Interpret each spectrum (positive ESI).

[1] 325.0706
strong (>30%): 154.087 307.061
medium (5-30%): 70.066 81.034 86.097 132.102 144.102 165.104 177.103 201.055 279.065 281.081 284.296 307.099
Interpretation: Precursor loses H2O to 307.061, CO2 to 281.081. By mass alone: 165.104 C9H13N2O+, 154.087 C8H12NO2+, 144.102 C7H14NO2+, 86.097 C5H12N+, 81.034 C5H5O+, 70.066 C4H8N+. Commonly read as 86.097 (leucine or isoleucine immonium), 70.066 (proline immonium), though other structures fit. Candidate ion formulas, none certain: C10H17N2O8S+ (87% of fragment height). Retention 9.3 min.

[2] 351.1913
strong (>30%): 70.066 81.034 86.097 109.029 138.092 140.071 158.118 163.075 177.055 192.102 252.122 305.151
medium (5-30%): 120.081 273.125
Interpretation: Precursor loses C2H6O to 305.151. By mass alone: 158.118 C8H16NO2+, 140.071 C7H10NO2+, 138.092 C8H12NO+, 120.081 C8H10N+, 109.029 C6H5O2+, 86.097 C5H12N+, 81.034 C5H5O+, 70.066 C4H8N+. Commonly read as 120.081 (phenylalanine immonium), 86.097 (leucine or isoleucine immonium), 70.066 (proline immonium), though other structures fit. Retention 9.3 min.

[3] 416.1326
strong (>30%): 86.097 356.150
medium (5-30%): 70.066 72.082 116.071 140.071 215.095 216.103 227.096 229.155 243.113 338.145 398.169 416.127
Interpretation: By mass alone: 140.071 C7H10NO2+, 116.071 C5H10NO2+, 86.097 C5H12N+, 72.082 C4H10N+, 70.066 C4H8N+. Commonly read as 86.097 (leucine or isoleucine immonium), 70.066 (proline immonium), though other structures fit. Candidate ion formulas, none certain: C13H26N3O10S+ (84% of fragment height). Retention 9.3 min.

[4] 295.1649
strong (>30%): 81.034 [C5H5O+] 86.097 [C5H12N+] 109.029 [C6H5O2+] 124.040 [C6H6NO2+] 135.045 [C8H7O2+] 136.076 [C8H10NO+] 143.086 [C11H11+] 154.086 [C8H12NO2+] 171.080 [C12H11O+] 182.081 [C9H12NO3+] 250.108 [C13H16NO4+ (C2H7N lost)] 250.144 [C14H20NO3+ (CH3NO lost)] 268.096 268.129
Interpretation: Likely formula C15H22N2O4 ([M+H]+, ion C15H23N2O4+). Retention 9.3 min.

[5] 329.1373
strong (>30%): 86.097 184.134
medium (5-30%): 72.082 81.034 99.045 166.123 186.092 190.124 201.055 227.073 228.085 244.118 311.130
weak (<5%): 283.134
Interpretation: By mass alone: 166.123 C10H16NO+, 99.045 C5H7O2+, 86.097 C5H12N+, 81.034 C5H5O+, 72.082 C4H10N+. Commonly read as 86.097 (leucine or isoleucine immonium), though other structures fit. Retention 9.3 min.

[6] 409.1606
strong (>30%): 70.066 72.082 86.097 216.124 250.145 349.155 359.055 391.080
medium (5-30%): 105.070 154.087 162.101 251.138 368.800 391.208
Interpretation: By mass alone: 154.087 C8H12NO2+, 105.070 C8H9+, 86.097 C5H12N+, 72.082 C4H10N+, 70.066 C4H8N+. Commonly read as 86.097 (leucine or isoleucine immonium), 70.066 (proline immonium), though other structures fit. Candidate ion formulas, none certain: C19H25N2O8+ (65% of fragment height). Retention 9.4 min.

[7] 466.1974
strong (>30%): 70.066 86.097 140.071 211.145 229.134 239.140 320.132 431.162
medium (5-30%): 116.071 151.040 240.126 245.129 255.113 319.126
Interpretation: Precursor loses H2O + NH3 to 431.162. By mass alone: 140.071 C7H10NO2+, 116.071 C5H10NO2+, 86.097 C5H12N+, 70.066 C4H8N+. Commonly read as 86.097 (leucine or isoleucine immonium), 70.066 (proline immonium), though other structures fit. Candidate ion formulas, none certain: C25H28N3O6+ (86% of fragment height). Retention 9.4 min.

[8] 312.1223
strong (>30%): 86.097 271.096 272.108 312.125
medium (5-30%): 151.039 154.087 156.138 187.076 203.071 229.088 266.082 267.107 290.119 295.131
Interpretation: Precursor loses C2H6O to 266.082. By mass alone: 154.087 C8H12NO2+, 86.097 C5H12N+. Commonly read as 86.097 (leucine or isoleucine immonium), though other structures fit. Retention 9.4 min.

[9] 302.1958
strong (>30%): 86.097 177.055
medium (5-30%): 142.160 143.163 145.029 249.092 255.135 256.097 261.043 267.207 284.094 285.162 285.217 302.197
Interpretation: Tentative composition C15H28NO5+. This spectrum alone may not be enough to confirm it. Some main peaks are unassigned, so the spectrum may be mixed. Retention 9.4 min.

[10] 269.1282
strong (>30%): 241.134 [C15H17N2O+ (CO lost)] 269.128 [C16H17N2O2+ (precursor)]
medium (5-30%): 81.034 [C5H5O+] 86.097 152.107 156.066 221.165 251.118 251.176
weak (<5%): 110.061 142.123 223.122 242.138 246.074
Interpretation: Likely formula C16H16N2O2 ([M+H]+, ion C16H17N2O2+). Retention 9.4 min.
Ranked candidates for C16H16N2O2 [M+H]+: 1-butyl-9H-pyrido[3,4-b]indole-3-carboxylic acid, CCCCc1nc(C(=O)O)cc2c1[nH]c1ccccc12 (10%) | other (90%)

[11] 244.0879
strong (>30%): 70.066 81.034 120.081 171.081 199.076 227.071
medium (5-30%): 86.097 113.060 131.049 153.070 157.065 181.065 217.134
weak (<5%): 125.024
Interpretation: No annotation. Retention 9.4 min.

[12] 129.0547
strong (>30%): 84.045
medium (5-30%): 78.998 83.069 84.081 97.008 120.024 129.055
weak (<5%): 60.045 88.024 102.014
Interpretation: Tentative composition C6H9O3+. Some main peaks are unassigned, so the spectrum may be mixed. Retention 9.4 min.

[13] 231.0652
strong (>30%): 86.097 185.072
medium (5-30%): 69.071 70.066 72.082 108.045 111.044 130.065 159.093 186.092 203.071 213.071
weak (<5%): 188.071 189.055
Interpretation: By mass alone: 111.044 C6H7O2+, 108.045 C6H6NO+, 86.097 C5H12N+, 72.082 C4H10N+, 70.066 C4H8N+, 69.071 C5H9+. Commonly read as 86.097 (leucine or isoleucine immonium), though other structures fit. Retention 9.4 min.

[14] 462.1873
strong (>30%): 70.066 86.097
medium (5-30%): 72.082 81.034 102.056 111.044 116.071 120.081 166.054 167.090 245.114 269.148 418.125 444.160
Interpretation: By mass alone: 120.081 C8H10N+, 116.071 C5H10NO2+, 102.056 C4H8NO2+, 86.097 C5H12N+, 81.034 C5H5O+, 72.082 C4H10N+, 70.066 C4H8N+. Commonly read as 86.097 (leucine or isoleucine immonium), 70.066 (proline immonium), though other structures fit. Candidate ion formulas, none certain: C22H28N3O8+ (88% of fragment height). Retention 9.4 min.

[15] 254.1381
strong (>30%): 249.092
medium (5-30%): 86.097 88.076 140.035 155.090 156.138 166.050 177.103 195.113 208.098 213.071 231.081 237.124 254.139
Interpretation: Tentative composition C13H20NO4+. This spectrum alone may not be enough to confirm it. Some main peaks are unassigned, so the spectrum may be mixed. Retention 9.5 min.

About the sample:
Source given for the study: cereal vinegar sediment (food)
Instrument: Q Exactive HF-X
Material: cereal vinegar sediment
Extract: 80% methanol
Method: positive mode, HSS T3, Q Exactive HF-X
Study: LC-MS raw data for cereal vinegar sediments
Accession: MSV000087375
